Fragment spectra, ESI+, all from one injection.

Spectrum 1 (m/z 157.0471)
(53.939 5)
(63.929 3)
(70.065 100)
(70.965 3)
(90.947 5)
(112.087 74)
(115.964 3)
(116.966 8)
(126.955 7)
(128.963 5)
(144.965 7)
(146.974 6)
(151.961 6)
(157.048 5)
No confident formula. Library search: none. RT 185 s.

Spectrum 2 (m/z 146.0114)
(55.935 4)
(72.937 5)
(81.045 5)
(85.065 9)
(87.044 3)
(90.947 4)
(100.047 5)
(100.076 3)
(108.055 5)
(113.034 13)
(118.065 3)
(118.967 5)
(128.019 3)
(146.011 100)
Best ion formula, uncertain: C5H5KN3+. This ion alone may not settle the call. RT 171 s.

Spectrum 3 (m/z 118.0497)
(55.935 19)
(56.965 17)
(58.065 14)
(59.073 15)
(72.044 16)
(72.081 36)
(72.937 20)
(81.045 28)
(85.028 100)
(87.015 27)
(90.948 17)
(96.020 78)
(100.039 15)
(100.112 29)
Likely formula C4H7NO3 ([M+H]+, ion C4H8NO3+). RT 155 s.

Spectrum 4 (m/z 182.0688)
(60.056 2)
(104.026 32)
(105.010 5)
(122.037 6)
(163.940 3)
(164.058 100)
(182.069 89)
Losses from the precursor: H2O to 164.058. Ranked ion formulas (unconfirmed): C5H13ClN3O2+ (80% of fragment height). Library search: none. RT 154 s.

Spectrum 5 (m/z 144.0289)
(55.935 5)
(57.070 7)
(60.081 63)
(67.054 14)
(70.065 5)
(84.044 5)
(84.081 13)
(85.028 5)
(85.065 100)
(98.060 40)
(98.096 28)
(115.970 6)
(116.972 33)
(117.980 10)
Small ions: 85.028 C4H5O2+, 84.044 C4H6NO+. No confident formula. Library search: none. RT 152 s.

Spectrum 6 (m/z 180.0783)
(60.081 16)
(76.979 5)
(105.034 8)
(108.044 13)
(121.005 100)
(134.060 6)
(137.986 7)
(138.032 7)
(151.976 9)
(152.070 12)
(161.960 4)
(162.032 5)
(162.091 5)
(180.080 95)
Losses from the precursor: C3H9N to 121.005. Small ions: 152.070 C8H10NO2+, 108.044 C6H6NO+, 60.081 C3H10N+. Ranked ion formulas (unconfirmed): C6H15NO3P+ (52% of fragment height). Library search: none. RT 167 s.

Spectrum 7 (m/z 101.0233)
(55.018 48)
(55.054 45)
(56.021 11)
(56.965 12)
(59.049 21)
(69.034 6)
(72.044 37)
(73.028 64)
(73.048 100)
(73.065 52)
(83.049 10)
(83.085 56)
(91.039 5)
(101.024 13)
Best ion formula, uncertain: C4H5O3+. Possibly formed in the source. Some main peaks are unassigned, so the spectrum may be mixed. RT 160 s.

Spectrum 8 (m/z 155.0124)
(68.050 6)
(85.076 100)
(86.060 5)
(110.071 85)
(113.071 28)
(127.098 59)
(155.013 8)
No confident formula. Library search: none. RT 158 s.

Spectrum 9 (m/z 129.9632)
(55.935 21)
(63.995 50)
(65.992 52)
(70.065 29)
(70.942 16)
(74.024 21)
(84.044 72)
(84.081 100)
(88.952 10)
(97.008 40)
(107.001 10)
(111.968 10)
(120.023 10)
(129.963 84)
Best ion formula, uncertain: C2H4Cl2NO+. What was isolated is the M+2 isotope of that ion. RT 184 s.

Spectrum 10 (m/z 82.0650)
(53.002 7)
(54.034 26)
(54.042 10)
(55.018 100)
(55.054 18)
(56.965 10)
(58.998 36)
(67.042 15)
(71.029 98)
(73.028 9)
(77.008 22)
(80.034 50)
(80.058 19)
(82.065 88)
Losses from the precursor: HCN to 55.054, C2H4 to 54.034. Small ions: 55.054 C4H7+, 54.034 C3H4N+. No confident formula. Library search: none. RT 171 s.

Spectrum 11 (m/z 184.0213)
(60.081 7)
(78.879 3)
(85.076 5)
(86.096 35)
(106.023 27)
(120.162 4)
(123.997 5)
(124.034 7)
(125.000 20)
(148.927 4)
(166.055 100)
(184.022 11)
No confident formula. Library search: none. RT 152 s.

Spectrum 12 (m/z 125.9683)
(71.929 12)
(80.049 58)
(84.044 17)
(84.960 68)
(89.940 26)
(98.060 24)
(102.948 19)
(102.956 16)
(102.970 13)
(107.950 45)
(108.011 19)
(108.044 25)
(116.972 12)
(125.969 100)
No confident formula. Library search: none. RT 170 s.

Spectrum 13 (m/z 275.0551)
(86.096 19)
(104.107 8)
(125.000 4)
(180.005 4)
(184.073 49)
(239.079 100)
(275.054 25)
Losses from the precursor: HCl to 239.079. Ranked ion formulas (unconfirmed): C12H13ClN2NaO2+ (91% of fragment height). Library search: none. RT 161 s.

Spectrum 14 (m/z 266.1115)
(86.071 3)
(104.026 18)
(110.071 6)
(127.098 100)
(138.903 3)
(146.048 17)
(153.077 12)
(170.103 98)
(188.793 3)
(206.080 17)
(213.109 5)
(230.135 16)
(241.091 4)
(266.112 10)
Losses from the precursor: HCl to 230.135. Small ions: 170.103 C6H12N5O+, 127.098 C5H11N4+, 110.071 C5H8N3+. No confident formula. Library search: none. RT 158 s.

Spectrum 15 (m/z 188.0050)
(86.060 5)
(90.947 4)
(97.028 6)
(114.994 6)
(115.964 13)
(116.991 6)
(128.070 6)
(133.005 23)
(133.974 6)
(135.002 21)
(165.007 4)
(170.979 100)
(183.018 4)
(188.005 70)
Losses from the precursor: NH3 to 170.979. No confident formula. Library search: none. RT 165 s.

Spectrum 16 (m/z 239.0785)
(56.013 2)
(60.081 2)
(71.073 3)
(86.096 86) (C5H12N+ loss of C4H4KNO3)
(98.984 3)
(125.000 2)
(180.005 29) (C6H7KNO3+ loss of C3H9N)
(184.073 21) (C7H15KNO2+ loss of C2HNO)
(239.078 100) (precursor)
Best ion formula, uncertain: C9H16KN2O3+. This ion alone may not settle the call. RT 161 s.

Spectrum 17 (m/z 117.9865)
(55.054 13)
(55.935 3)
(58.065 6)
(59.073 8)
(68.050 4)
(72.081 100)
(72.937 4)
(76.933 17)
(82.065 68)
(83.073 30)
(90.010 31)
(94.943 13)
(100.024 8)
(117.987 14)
No confident formula. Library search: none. RT 170 s.

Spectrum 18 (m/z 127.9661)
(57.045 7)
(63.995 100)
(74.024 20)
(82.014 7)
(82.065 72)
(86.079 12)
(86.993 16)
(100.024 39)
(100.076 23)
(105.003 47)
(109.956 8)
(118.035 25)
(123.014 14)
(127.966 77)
Likely formula C2H3Cl2NO ([M+H]+, ion C2H4Cl2NO+). RT 183 s.

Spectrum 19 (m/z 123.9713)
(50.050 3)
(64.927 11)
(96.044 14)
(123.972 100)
Best ion formula, uncertain: C3H4Cl2N+. Possibly formed in the source. RT 167 s.

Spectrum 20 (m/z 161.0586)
(72.937 6)
(83.061 6) (C4H7N2+ loss of CH3ClN2)
(85.076 76) (C4H9N2+ loss of CHClN2)
(86.035 13)
(90.948 7)
(110.071 49) (C5H8N3+ loss of H2ClN)
(114.966 7)
(119.037 12) (C4H8ClN2+ loss of CH2N2)
(125.082 24) (C5H9N4+ loss of HCl)
(126.090 19)
(132.970 16)
(133.065 7)
(144.032 24) (C5H7ClN3+ loss of NH3)
(161.059 100) (precursor)
Likely formula C5H9ClN4 ([M+H]+, ion C5H10ClN4+). RT 183 s.

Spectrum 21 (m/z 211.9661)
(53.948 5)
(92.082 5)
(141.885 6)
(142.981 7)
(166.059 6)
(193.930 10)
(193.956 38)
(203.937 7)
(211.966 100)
Reads as inorganic or metal-containing ion. RT 165 s.

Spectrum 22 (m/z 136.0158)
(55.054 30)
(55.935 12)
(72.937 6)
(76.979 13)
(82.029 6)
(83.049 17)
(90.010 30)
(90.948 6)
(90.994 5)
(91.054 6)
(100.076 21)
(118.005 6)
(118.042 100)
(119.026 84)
Losses from the precursor: CH2O2 to 90.010. Small ions: 55.054 C4H7+. No confident formula. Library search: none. RT 173 s.

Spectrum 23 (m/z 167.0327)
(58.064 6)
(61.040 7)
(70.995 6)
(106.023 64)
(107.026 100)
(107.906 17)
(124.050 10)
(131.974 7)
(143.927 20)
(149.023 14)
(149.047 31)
Losses from the precursor: H2O to 149.023. No confident formula. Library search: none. RT 166 s.

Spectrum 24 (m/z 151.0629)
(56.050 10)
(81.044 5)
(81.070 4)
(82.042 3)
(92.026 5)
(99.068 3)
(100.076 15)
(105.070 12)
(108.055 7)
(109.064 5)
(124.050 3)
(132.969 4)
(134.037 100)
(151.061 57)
Losses from the precursor: NH3 to 134.037. Small ions: 109.064 C7H9O+, 108.055 C5H6N3+, 105.070 C8H9+, 100.076 C5H10NO+, 56.050 C3H6N+. Ranked ion formulas (unconfirmed): C5H12ClN2O+ (51% of fragment height). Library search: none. RT 155 s.

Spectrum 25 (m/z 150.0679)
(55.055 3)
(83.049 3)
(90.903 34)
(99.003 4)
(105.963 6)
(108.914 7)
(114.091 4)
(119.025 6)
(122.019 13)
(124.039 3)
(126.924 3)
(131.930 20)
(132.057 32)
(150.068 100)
Losses from the precursor: H2O to 132.057, CH5N to 119.025, HCl to 114.091. Small ions: 114.091 C6H12NO+, 83.049 C5H7O+, 55.055 C4H7+. No confident formula. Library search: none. RT 184 s.

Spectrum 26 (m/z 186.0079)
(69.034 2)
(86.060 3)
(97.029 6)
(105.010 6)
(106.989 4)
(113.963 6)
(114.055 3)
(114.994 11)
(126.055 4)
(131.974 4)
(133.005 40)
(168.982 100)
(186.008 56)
Losses from the precursor: NH3 to 168.982. Small ions: 97.029 C5H5O2+. No confident formula. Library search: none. RT 164 s.

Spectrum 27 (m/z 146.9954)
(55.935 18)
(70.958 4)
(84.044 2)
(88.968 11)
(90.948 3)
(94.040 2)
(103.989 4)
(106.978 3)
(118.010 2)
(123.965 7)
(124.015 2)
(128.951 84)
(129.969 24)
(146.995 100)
Composition C4H4ClN2O2+; not identified further. RT 176 s.

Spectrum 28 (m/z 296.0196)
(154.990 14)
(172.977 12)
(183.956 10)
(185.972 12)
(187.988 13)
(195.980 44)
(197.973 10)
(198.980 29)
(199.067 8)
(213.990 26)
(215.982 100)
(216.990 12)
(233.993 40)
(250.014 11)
Reads as inorganic or metal-containing ion. RT 156 s.

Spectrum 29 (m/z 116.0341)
(54.034 4) (C3H4N+ loss of CH2O3)
(55.018 12) (C3H3O+ loss of CH3NO2)
(56.013 19) (C2H2NO+ loss of C2H4O2)
(56.942 3)
(60.008 15) (CH2NO2+ loss of C3H4O)
(60.045 2)
(70.029 29) (C3H4NO+ loss of CH2O2)
(70.065 100)
(72.937 4)
(88.039 37) (C3H6NO2+ loss of CO)
(90.948 3)
(116.034 59) (precursor)
Composition C4H6NO3+; not identified further. This ion alone may not settle the call. RT 158 s.

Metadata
Organism: Homo sapiens
Method: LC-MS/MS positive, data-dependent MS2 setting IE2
Material: serum
Study: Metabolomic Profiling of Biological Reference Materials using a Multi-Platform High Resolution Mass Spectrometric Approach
